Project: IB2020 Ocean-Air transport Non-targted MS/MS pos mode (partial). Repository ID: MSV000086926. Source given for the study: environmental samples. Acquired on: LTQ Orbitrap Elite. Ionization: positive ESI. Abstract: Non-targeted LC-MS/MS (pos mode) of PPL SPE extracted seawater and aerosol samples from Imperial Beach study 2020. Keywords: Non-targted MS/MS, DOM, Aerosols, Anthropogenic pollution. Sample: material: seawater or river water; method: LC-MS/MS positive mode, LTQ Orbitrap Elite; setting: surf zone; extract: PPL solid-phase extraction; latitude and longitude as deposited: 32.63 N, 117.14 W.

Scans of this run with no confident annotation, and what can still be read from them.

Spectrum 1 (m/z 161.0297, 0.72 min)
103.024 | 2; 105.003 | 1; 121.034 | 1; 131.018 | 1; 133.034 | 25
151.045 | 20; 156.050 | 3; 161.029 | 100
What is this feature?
Likely magnesium adduct ion: MgC4H9O5+. A better scan would help confirm this. (p = 0.91)

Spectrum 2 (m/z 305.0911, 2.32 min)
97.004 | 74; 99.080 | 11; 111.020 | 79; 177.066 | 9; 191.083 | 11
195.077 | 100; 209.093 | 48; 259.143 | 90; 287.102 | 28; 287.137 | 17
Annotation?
Tentative composition C9H23O7P2+. Likely class: Organic phosphonic acids and derivatives. (p = 0.89).
Assigned peaks: 97.004: CH6O3P+ | 99.080: C6H11O+ | 111.020: C2H8O3P+ | 177.066: C7H14O3P+ | 191.083: C8H16O3P+ | 195.077: C7H16O4P+ | 209.093: C8H18O4P+ loss of CH5O3P

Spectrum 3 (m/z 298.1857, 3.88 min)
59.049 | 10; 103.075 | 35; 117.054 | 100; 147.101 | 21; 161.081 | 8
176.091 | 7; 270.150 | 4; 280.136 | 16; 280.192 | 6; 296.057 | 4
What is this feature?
Tentative formulas, best first: C12H28NO7+ (44% of fragment height). If C12H28NO7+: assigned ions: 147.101 C7H15O3+, 117.054 C5H9O3+, 103.075 C5H11O2+, 59.049 C3H7O+.

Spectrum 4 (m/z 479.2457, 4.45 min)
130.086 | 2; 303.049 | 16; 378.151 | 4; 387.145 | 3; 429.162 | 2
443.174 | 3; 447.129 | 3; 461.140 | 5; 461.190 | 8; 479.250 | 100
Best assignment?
Unassigned.

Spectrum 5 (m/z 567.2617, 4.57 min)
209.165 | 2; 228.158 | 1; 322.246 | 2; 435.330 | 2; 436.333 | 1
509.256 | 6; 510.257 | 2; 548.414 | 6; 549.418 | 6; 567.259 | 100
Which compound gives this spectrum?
The ion is C23H44NaO14+. This ion alone may not settle the call.

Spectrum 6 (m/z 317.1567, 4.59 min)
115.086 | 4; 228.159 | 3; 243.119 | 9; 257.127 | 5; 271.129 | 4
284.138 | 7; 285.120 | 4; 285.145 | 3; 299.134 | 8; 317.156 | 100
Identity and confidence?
Tentative composition C13H26NaO7+. A better scan would help confirm this.

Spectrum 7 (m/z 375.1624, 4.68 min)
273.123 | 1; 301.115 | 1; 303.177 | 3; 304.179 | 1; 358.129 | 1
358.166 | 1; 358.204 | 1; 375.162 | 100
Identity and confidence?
The ion is C15H28NaO9+. This ion alone may not settle the call.

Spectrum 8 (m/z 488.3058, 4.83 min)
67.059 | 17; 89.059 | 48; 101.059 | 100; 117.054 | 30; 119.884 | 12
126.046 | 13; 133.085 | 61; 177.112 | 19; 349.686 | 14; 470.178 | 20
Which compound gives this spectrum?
Ion C21H46NO11+, likely [M+NH4]+ of C21H42O11; structure open. A better scan would help confirm this. (p = 0.90).
Assigned peaks: 89.059: C4H9O2+ | 101.059: C5H9O2+ | 117.054: C5H9O3+ | 126.046: C10H6+• | 133.085: C6H13O3+

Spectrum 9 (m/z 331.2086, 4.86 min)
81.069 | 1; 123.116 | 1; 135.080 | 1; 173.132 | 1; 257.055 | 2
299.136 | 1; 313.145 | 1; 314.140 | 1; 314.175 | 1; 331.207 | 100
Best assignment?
Tentative composition C15H32NaO6+. This ion alone may not settle the call.

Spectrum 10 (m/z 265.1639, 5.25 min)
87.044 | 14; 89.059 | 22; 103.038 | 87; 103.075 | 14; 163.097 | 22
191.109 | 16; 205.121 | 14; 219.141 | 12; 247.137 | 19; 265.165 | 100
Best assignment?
Tentative composition C12H25O6+. A better scan would help confirm this. (p = 0.84).
Structure candidates for C12H24O6 [M+H]+, most likely first: 18-Crown-6, C1COCCOCCOCCOCCOCCO1: 12% | not listed: 88%
Assigned peaks: 87.044: C4H7O2+ | 89.059: C4H9O2+ | 103.038: C4H7O3+ | 103.075: C5H11O2+ | 265.165: C12H25O6+ precursor

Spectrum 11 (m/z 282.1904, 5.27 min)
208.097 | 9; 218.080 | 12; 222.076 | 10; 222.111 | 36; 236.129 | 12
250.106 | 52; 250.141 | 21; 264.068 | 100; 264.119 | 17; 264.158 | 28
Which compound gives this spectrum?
Tentative composition C12H28NO6+. This ion alone may not settle the call.

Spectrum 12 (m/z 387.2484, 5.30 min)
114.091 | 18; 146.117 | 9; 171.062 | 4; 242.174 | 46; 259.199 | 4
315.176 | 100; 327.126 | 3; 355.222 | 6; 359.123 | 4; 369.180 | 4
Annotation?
Small ions: 146.117 C7H16NO2+, 114.091 C6H12NO+.

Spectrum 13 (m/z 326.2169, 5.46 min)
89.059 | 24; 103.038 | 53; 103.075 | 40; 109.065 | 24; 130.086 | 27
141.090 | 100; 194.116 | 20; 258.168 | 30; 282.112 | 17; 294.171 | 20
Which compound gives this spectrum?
Tentative formulas, best first: C14H32NO7+ (54% of fragment height). If C14H32NO7+: main product ions: 258.168 C13H24NO4+, 194.116 C11H16NO2+, 141.090 C8H13O2+, 109.065 C7H9O+, 103.075 C5H11O2+, 103.038 C4H7O3+, 89.059 C4H9O2+.

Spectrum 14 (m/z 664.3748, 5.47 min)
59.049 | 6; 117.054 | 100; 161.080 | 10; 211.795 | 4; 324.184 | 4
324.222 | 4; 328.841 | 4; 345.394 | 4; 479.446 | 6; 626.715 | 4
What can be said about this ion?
Ion C28H58NO16+, likely [M+NH4]+ of C28H54O16; structure open. Likely class: Carboxylic acids and derivatives. A better scan would help confirm this. (p = 0.92).
Structure candidates for C28H54O16 [M+NH4]+, most likely first: COC(=O)COCCOCCOCCOCCOCCOCCOCCOCCOCCOCCOCCOCC(=O)OC: 42% | O=C(O)CCOCCOCCOCCOCCOCCOCCOCCOCCOCCOCCOCCOCCC(=O)O: 18% | not listed: 40%
Assigned peaks: 59.049: C3H7O+ | 117.054: C5H9O3+ | 161.080: C7H13O4+

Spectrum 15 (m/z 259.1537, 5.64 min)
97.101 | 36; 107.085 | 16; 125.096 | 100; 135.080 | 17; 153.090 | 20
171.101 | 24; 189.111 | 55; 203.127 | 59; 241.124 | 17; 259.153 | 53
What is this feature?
Ion C13H23O5+, likely [M+H]+ of C13H22O5; structure open. (p = 0.70).
Assigned peaks: 97.101: C7H13+ | 107.085: C8H11+ | 125.096: C8H13O+ | 135.080: C9H11O+ | 153.090: C9H13O2+ | 171.101: C9H15O3+ loss of C4H8O2 | 189.111: C9H17O4+ loss of C4H6O | 203.127: C10H19O4+ loss of C3H4O | 259.153: C13H23O5+ precursor

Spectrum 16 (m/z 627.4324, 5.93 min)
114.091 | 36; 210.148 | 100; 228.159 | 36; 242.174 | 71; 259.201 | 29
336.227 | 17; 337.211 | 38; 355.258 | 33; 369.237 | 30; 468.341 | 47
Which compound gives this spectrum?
[M+H]+ of C32H58N4O8; best candidate, uncertain: COC(=O)CCCCCNC(=O)CCCCCNC(=O)CCCCCNC(=O)CCCCCNC(=O)CCCCC(=O)OC. Likely class: Fatty Acyls. (p = 0.52).
Structure candidates for C32H58N4O8 [M+H]+, most likely first: COC(=O)CCCCCNC(=O)CCCCCNC(=O)CCCCCNC(=O)CCCCCNC(=O)CCCCC(=O)OC: 52% | not listed: 48%
Assigned peaks: 114.091: C6H12NO+ | 210.148: C12H20NO2+ | 228.159: C12H22NO3+ | 242.174: C13H24NO3+ | 259.201: C13H27N2O3+ | 336.227: C18H30N3O3+ | 337.211: C18H29N2O4+ | 355.258: C19H35N2O4+ | 369.237: C19H33N2O5+ | 468.341: C25H46N3O5+

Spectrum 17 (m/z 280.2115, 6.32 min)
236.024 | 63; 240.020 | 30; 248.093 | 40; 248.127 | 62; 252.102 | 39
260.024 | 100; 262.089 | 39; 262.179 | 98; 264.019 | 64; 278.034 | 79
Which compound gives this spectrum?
Tentative composition C13H30NO5+. This ion alone may not settle the call.

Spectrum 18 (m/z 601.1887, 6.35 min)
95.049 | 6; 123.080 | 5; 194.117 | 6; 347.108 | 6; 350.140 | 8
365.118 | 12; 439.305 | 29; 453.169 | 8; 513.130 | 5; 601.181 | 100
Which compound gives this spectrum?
Small ions: 123.080 C8H11O+, 95.049 C6H7O+.

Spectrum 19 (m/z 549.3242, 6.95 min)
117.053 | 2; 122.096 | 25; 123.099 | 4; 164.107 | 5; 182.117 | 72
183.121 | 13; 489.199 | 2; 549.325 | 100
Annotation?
The ion is C25H50NaO11+. This ion alone may not settle the call. Some main peaks are unassigned, so the spectrum may be mixed.

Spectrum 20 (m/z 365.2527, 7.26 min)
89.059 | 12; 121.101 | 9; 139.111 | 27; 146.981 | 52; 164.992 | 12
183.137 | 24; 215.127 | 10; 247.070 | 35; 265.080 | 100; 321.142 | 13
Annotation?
Ion C18H37O7+, likely [M+H]+ of C18H36O7; structure open.

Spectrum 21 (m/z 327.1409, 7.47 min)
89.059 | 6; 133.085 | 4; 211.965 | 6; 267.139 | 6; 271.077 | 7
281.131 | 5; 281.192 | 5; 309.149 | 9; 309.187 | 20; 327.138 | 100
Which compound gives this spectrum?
Mass differences fit C4H8 to 271.077. Small ions: 133.085 C6H13O3+, 89.059 C4H9O2+.

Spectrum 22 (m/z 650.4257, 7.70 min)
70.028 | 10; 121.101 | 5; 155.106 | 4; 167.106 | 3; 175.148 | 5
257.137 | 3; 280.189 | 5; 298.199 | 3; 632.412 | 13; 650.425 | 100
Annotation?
Tentative composition C36H60NO9+. (p = 0.61).
Assigned peaks: 70.028: C3H4NO+ | 121.101: C9H13+ | 155.106: C9H15O2+ | 167.106: C10H15O2+ | 175.148: C13H19+ | 257.137: C13H21O5+ | 280.189: C16H26NO3+ | 298.199: C16H28NO4+ | 632.412: C36H58NO8+ loss of H2O | 650.425: C36H60NO9+ precursor

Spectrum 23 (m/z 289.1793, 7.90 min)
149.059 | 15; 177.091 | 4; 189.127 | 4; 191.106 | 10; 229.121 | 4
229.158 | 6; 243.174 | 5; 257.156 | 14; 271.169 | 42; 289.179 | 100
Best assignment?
Ion C18H25O3+, likely [M+H]+ of C18H24O3; structure open. (p = 0.86).
Assigned peaks: 149.059: C9H9O2+ | 177.091: C11H13O2+ | 189.127: C13H17O+ | 191.106: C12H15O2+ loss of C6H10O | 229.121: C15H17O2+ loss of C3H8O | 229.158: C16H21O+ loss of C2H4O2 | 243.174: C17H23O+ loss of CH2O2 | 271.169: C18H23O2+ loss of H2O | 289.179: C18H25O3+ precursor

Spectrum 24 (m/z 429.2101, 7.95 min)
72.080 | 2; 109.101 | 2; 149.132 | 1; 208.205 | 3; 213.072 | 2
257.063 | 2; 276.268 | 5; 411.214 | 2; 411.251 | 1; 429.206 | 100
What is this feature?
Small ions: 149.132 C11H17+, 109.101 C8H13+, 72.080 C4H10N+.

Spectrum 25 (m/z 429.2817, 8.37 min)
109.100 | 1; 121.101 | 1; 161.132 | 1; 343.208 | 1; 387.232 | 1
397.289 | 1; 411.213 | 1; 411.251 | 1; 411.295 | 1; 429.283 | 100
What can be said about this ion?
Tentative composition C21H42NaO7+. This ion alone may not settle the call.

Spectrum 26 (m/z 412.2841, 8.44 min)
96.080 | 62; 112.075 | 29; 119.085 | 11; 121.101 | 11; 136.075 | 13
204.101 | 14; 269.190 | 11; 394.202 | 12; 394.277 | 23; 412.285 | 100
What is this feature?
Small ions: 136.075 C8H10NO+, 121.101 C9H13+, 119.085 C9H11+, 112.075 C6H10NO+, 96.080 C6H10N+.

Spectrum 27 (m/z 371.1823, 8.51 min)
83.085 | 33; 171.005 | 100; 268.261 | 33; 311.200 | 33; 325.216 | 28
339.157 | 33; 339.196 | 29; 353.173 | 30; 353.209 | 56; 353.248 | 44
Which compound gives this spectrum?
Tentative composition C20H28NaO5+.

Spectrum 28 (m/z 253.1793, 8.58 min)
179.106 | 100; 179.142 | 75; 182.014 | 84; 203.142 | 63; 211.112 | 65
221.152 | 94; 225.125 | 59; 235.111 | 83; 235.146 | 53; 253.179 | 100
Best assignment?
The ion is C15H25O3+.

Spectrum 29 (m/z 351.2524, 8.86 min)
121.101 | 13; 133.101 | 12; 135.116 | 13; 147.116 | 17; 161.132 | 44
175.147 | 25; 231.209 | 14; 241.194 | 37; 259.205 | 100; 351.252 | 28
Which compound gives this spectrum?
Probably MG 18:4, C21H34O4, as [M+H]+. (p = 0.72).
Assigned peaks: 121.101: C9H13+ | 133.101: C10H13+ | 135.116: C10H15+ | 147.116: C11H15+ | 161.132: C12H17+ | 175.147: C13H19+ | 231.209: C17H27+ | 241.194: C18H25+ | 259.205: C18H27O+ loss of C3H8O3 | 351.252: C21H35O4+ precursor

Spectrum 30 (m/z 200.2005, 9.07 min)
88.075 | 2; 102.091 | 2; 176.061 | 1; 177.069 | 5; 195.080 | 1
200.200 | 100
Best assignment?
Ion C12H26NO+, likely [M+H]+ of C12H25NO; structure open.
